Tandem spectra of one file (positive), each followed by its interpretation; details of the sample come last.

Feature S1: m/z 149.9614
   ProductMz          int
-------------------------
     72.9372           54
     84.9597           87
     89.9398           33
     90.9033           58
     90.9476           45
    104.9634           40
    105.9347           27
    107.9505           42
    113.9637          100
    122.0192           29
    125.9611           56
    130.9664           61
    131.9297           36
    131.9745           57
Likely inorganic or metal-containing ion. (p = 0.80). RT = 0.7 min

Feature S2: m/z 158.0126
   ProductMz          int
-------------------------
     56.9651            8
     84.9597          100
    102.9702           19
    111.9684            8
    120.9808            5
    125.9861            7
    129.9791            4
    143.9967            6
Likely inorganic or metal-containing ion. (p = 0.80). RT = 0.8 min

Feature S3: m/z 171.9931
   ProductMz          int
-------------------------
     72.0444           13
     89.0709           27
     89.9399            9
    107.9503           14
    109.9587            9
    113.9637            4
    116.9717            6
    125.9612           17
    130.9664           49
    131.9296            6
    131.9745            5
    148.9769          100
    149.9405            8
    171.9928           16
Likely inorganic or metal-containing ion. (p = 0.80). RT = 0.6 min

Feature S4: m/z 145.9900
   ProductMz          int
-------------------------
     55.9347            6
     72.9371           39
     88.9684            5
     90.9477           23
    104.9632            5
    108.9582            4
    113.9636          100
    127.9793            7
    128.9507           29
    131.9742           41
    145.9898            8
Likely inorganic or metal-containing ion. (p = 0.80). RT = 0.7 min

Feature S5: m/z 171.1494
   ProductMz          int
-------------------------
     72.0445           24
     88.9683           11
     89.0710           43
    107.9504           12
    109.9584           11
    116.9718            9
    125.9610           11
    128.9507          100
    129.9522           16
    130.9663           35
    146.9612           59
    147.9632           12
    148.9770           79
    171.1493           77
Tentative composition C9H19N2O+. Some main peaks are unassigned, so the spectrum may be mixed. RT = 0.8 min

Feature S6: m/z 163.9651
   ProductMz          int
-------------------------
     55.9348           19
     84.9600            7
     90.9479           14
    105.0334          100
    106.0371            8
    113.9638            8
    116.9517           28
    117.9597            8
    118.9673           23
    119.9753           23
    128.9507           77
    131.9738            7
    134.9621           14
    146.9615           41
Likely inorganic or metal-containing ion. (p = 0.80). RT = 0.9 min

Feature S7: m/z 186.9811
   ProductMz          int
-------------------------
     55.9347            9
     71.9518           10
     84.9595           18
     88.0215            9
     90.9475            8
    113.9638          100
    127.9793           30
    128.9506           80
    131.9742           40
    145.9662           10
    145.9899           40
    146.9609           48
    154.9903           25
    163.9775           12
Likely inorganic or metal-containing ion. (p = 0.80). RT = 0.7 min

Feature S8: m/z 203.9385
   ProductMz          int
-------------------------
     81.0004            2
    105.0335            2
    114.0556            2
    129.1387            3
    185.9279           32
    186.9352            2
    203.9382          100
Likely inorganic or metal-containing ion. (p = 0.80). RT = 0.6 min

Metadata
Mass spectrometer: Q Exactive
Run type: blank
Method: LC-MS/MS, Q Exactive, DDA
Data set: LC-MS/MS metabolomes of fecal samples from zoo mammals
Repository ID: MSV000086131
